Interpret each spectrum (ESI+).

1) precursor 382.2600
minor:
95.085 [C7H11+] 107.085 [C8H11+] 109.065 [C7H9O+] 123.080 125.096 135.080 291.218 [C15H31O5+ (loss of C6H5N)]
moderate:
99.044 [C5H7O2+] 290.211 [C18H28NO2+ (loss of C3H8O3)]
major:
382.260 [precursor]
Interpretation: Ion formula probably C21H36NO5+. Estimated probability 0.73. Eluted at 152 s.

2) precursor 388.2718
moderate:
111.044 [C6H7O2+] 111.080 [C7H11O+] 125.060 [C7H9O2+] 125.096 137.060 [C8H9O2+]
major:
84.044 153.055 [C8H9O3+] 253.086 327.122 359.149
Interpretation: Ion formula probably C20H38NO6+. A better scan would help confirm this. Estimated probability 0.63. Eluted at 152 s.

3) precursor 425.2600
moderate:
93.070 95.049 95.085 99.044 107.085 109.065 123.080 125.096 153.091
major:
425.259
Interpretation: By mass alone: 107.085 C8H11+, 95.085 C7H11+, 93.070 C7H9+. Formula: undetermined. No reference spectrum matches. Eluted at 152 s.

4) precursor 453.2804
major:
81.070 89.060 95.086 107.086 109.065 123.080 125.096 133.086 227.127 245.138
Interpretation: By mass alone: 107.086 C8H11+, 95.086 C7H11+, 89.060 C4H9O2+, 81.070 C6H9+. Commonly read as 89.060 (polyethylene glycol unit), though other structures fit. Formula candidates: C20H41N2O9+ 0.43. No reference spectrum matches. Eluted at 153 s.

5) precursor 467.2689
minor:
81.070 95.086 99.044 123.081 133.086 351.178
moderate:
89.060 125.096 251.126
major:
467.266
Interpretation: By mass alone: 95.086 C7H11+, 89.060 C4H9O2+, 81.070 C6H9+. Commonly read as 89.060 (polyethylene glycol unit), though other structures fit. Formula: undetermined. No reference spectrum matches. Eluted at 154 s.

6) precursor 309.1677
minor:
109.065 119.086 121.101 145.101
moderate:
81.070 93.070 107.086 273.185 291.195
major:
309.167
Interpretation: By mass alone: 145.101 C11H13+, 119.086 C9H11+, 107.086 C8H11+, 93.070 C7H9+, 81.070 C6H9+. Formula: undetermined. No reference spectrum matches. Eluted at 154 s.

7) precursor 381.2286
moderate:
93.070 [C7H9+] 95.049 [C6H7O+] 95.086 [C7H11+] 99.044 [C5H7O2+] 107.086 [C8H11+] 109.065 [C7H9O+] 123.080 125.096 135.081
major:
381.226 [precursor]
Interpretation: Ion formula probably C21H33O6+. Estimated probability 0.74. Eluted at 154 s.

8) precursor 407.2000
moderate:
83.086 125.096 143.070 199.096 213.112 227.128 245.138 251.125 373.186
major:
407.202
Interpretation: By mass alone: 83.086 C6H11+. Formula: undetermined. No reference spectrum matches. Eluted at 155 s.

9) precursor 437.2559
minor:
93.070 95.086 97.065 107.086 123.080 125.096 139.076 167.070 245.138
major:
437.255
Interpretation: By mass alone: 107.086 C8H11+, 95.086 C7H11+, 93.070 C7H9+. Formula candidates: C24H37O7+ 0.39; C21H41O7S+ 0.14. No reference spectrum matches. Eluted at 155 s.

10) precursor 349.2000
minor:
97.065 [C6H9O+] 97.101 [C7H13+]
moderate:
99.044 [C5H7O2+] 125.060 [C7H9O2+] 125.096 157.086 [C8H13O3+] 189.112 [C9H17O4+] 295.153 [C16H23O5+ (loss of C4H6)] 313.164
major:
349.199 [precursor]
Interpretation: Composition C20H29O5+; not identified further. A better scan would help confirm this. Estimated probability 0.91. Eluted at 156 s.

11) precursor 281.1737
moderate:
81.070 [C6H9+]
major:
93.070 [C7H9+] 95.086 [C7H11+] 107.049 [C7H7O+] 109.065 [C7H9O+] 123.081 127.112 [C8H15O+] 133.065 [C9H9O+] 263.164 [C16H23O3+ (loss of H2O)] 281.173 [precursor]
Interpretation: Composition C16H25O4+; not identified further. A better scan would help confirm this. Estimated probability 0.94. Eluted at 156 s.

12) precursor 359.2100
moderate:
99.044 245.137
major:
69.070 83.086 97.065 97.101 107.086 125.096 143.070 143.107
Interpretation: By mass alone: 107.086 C8H11+, 97.101 C7H13+, 83.086 C6H11+, 69.070 C5H9+. Formula: undetermined. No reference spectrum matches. Eluted at 157 s.

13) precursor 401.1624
major:
93.070 [C7H9+] 95.086 [C7H11+] 99.044 [C5H7O2+] 107.086 [C8H11+] 109.065 [C7H9O+] 123.080 125.096 165.091 [C10H13O2+] 183.102 [C10H15O3+] 349.201
Interpretation: Ion formula probably C22H25O7+. Estimated probability 0.57. Eluted at 157 s.

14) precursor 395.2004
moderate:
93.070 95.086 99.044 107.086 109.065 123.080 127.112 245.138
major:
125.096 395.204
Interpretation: By mass alone: 107.086 C8H11+, 95.086 C7H11+, 93.070 C7H9+. Formula: undetermined. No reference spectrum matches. Eluted at 158 s.

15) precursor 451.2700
minor:
95.086 [C7H11+] 99.044 [C5H7O2+] 107.086 [C8H11+] 123.080 151.075 [C9H11O2+] 153.091 [C9H13O2+] 335.147 [C18H23O6+] 335.184 [C19H27O5+]
moderate:
125.096
major:
451.268 [precursor]
Interpretation: Ion formula probably C25H39O7+. A better scan would help confirm this. Estimated probability 0.78. Eluted at 159 s.

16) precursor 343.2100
major:
95.085 [C7H11+] 97.065 [C6H9O+] 97.101 [C7H13+] 123.080 125.096 137.096 [C9H13O+] 141.091 [C8H13O2+] 163.075 [C10H11O2+] 181.049 [C9H9O4+] 289.179 [C18H25O3+ (loss of 3 H2O)]
Interpretation: Ion C18H31O6+, likely [M+H]+ of C18H30O6; structure open. A better scan would help confirm this. Estimated probability 0.78. Eluted at 160 s.

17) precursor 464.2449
moderate:
97.101 [C7H13+] 125.096 189.112 [C9H17O4+] 241.107 [C12H17O5+] 411.201 [C21H31O8+ (loss of 2 H2O + NH3)] 429.211 [C21H33O9+ (loss of H2O + NH3)]
major:
139.075 [C8H11O2+] 167.070 [C9H11O3+] 227.128 [C12H19O4+] 245.138 [C12H21O5+]
Interpretation: Ion formula probably C21H38NO10+. Eluted at 161 s.

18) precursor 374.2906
major:
99.044 [C5H7O2+] 107.085 [C8H11+] 123.080 125.096 127.112 [C8H15O+] 155.107 [C9H15O2+] 193.159 [C13H21O+] 211.169 [C13H23O2+] 293.210 [C18H29O3+ (loss of C2H11NO2)] 311.221 [C18H31O4+ (loss of C2H9NO)]
Interpretation: Ion C20H40NO5+, likely [M+NH4]+ of C20H36O5; structure open. A better scan would help confirm this. Estimated probability 0.82. Eluted at 162 s.

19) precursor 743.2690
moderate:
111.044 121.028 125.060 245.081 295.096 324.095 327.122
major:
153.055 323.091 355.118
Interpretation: Formula candidates: C41H43O13+ 0.16. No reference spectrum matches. Eluted at 162 s.

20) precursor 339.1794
major:
81.070 [C6H9+] 95.086 [C7H11+] 99.044 [C5H7O2+] 107.086 [C8H11+] 109.065 [C7H9O+] 123.080 125.096 127.112 [C8H15O+] 153.091 [C9H13O2+] 339.178 [precursor]
Interpretation: Ion formula probably C18H27O6+. A better scan would help confirm this. Estimated probability 0.58. Eluted at 163 s.

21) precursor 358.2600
moderate:
95.086 [C7H11+] 107.086 [C8H11+] 123.080 125.096 127.112 [C8H15O+] 137.060 [C8H9O2+] 153.091 [C9H13O2+] 155.107 [C9H15O2+]
major:
209.117 295.190 [C17H27O4+ (loss of C2H9NO)]
Interpretation: Ion C19H36NO5+, likely [M+NH4]+ of C19H32O5; structure open. A better scan would help confirm this. Estimated probability 0.80. Eluted at 163 s.

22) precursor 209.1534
moderate:
71.049 [C4H7O+] 93.034 [C6H5O+] 93.070 [C7H9+] 123.080 125.060 [C7H9O2+ (loss of C6H12)] 153.091 [C9H13O2+ (loss of C4H8)] 177.055
major:
106.041 [C7H6O+•] 121.065 [C8H9O+ (loss of C5H12O)] 149.060
Interpretation: Ion C13H21O2+, likely [M+H]+ of C13H20O2; structure open. Estimated probability 0.81. Eluted at 164 s.
Candidates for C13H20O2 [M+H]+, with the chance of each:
CC(=O)C=CC12OC1(C)CCCC2(C)C (10%)
hydroxy-beta-ionone, CC(=O)C=CC1=C(C)CC(O)CC1(C)C (6%)
other (84%)

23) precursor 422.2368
moderate:
189.112 [C9H17O4+] 217.107 [C10H17O5+] 269.174 [C15H25O4+]
major:
83.086 [C6H11+] 125.096 143.070 [C7H11O3+] 213.112 [C11H17O4+] 227.128 [C12H19O4+] 245.138 [C12H21O5+] 387.202 [C19H31O8+ (loss of H2O + NH3)]
Interpretation: Ion formula probably C19H36NO9+. Eluted at 164 s.

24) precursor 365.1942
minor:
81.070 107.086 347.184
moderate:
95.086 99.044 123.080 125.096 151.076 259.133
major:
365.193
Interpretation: Mass differences fit H2O to 347.184. Formula candidates: C20H29O6+ 0.86. If right, neutral C20H28O6, [M+H]+. If C20H29O6+: peaks explained: 347.184 C20H27O5+, 259.133 C16H19O3+, 151.076 C9H11O2+, 107.086 C8H11+, 99.044 C5H7O2+, 95.086 C7H11+, 81.070 C6H9+. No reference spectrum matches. Eluted at 164 s.

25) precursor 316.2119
moderate:
71.049 [C4H7O+] 177.091 195.102 245.154 [C16H21O2+ (loss of H9NO3)]
major:
95.049 [C6H7O+] 127.112 [C8H15O+] 149.060 [C9H9O2+] 155.107 [C9H15O2+] 263.164 [C16H23O3+ (loss of 2 H2O + NH3)] 281.174 [C16H25O4+ (loss of H2O + NH3)]
Interpretation: Ion C16H30NO5+, likely [M+NH4]+ of C16H26O5; structure open. Estimated probability 0.77. Eluted at 164 s.

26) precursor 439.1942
moderate:
81.070 [C6H9+] 93.070 [C7H9+] 95.049 [C6H7O+] 95.086 [C7H11+] 99.044 [C5H7O2+] 107.086 [C8H11+] 109.065 [C7H9O+] 123.081
major:
125.096 439.192 [precursor]
Interpretation: Ion C20H32NaO9+, likely [M+Na]+ of C20H32O9; structure open. A better scan would help confirm this. Estimated probability 0.84. Eluted at 164 s.

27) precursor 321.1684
minor:
81.070 [C6H9+] 93.070 [C7H9+] 95.049 [C6H7O+] 95.086 [C7H11+] 107.086 [C8H11+] 109.065 [C7H9O+] 113.060 [C6H9O2+]
moderate:
123.080 303.158 [C18H23O4+ (loss of H2O)]
major:
321.167 [precursor]
Interpretation: Ion C18H25O5+, likely [M+H]+ of C18H24O5; structure open. Estimated probability 0.71. Eluted at 165 s.

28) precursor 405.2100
moderate:
69.070 [C5H9+] 97.101 [C7H13+] 107.086 [C8H11+] 199.096 [C10H15O4+] 245.138 [C12H21O5+]
major:
125.096 143.070 [C7H11O3+] 189.112 [C9H17O4+] 227.128 [C12H19O4+] 387.202 [C19H31O8+ (loss of H2O)]
Interpretation: Ion formula probably C19H33O9+. Eluted at 165 s.

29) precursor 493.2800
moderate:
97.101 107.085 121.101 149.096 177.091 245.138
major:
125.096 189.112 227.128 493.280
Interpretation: By mass alone: 107.085 C8H11+, 97.101 C7H13+. Formula candidates: C27H41O8+ 0.38. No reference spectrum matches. Eluted at 165 s.

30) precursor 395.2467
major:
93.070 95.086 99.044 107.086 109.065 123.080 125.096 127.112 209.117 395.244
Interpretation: By mass alone: 107.086 C8H11+, 95.086 C7H11+, 93.070 C7H9+. Formula candidates: C19H39O6S+ 0.34. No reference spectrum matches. Eluted at 165 s.

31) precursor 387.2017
major:
67.055 [C5H7+] 69.070 [C5H9+] 81.070 [C6H9+] 83.086 [C6H11+] 97.101 [C7H13+] 107.086 [C8H11+] 109.101 [C8H13+] 125.096 143.070 [C7H11O3+] 189.112 [C9H17O4+]
Interpretation: Ion C19H31O8+, likely [M+H]+ of C19H30O8; structure open. Estimated probability 0.76. Eluted at 165 s.

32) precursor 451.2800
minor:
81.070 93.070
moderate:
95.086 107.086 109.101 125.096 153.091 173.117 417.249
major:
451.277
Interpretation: By mass alone: 109.101 C8H13+, 107.086 C8H11+, 95.086 C7H11+, 93.070 C7H9+, 81.070 C6H9+. Formula candidates: C24H39N2O6+ 0.24. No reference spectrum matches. Eluted at 166 s.

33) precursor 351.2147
minor:
67.055 [C5H7+] 71.086 [C5H11+] 81.070 [C6H9+] 93.070 [C7H9+] 95.086 [C7H11+] 107.086 [C8H11+] 111.080 [C7H11O+] 119.086 [C9H11+] 277.216 [C18H29O2+ (loss of C2H2O3)]
major:
351.215 [precursor]
Interpretation: Composition C20H31O5+; not identified further. A better scan would help confirm this. Estimated probability 0.95. Eluted at 166 s.

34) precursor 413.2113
moderate:
95.049 [C6H7O+] 99.044 [C5H7O2+] 107.086 [C8H11+] 109.065 [C7H9O+] 123.080 125.096 143.107 [C8H15O2+] 149.096 [C10H13O+] 209.117 [C12H17O3+]
major:
413.214 [precursor]
Interpretation: Ion formula probably C19H34NaO8+. A better scan would help confirm this. Estimated probability 0.73. Eluted at 166 s.

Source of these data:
Source: Homo sapiens
Instrument: Q Exactive
This injection: method: C18 reverse phase, positive ESI, Q Exactive; extract: ethanol-water (9:1); time: day 1; material: oral cavity swab
Keywords: SEED, untargeted metabolomics, fecal
MassIVE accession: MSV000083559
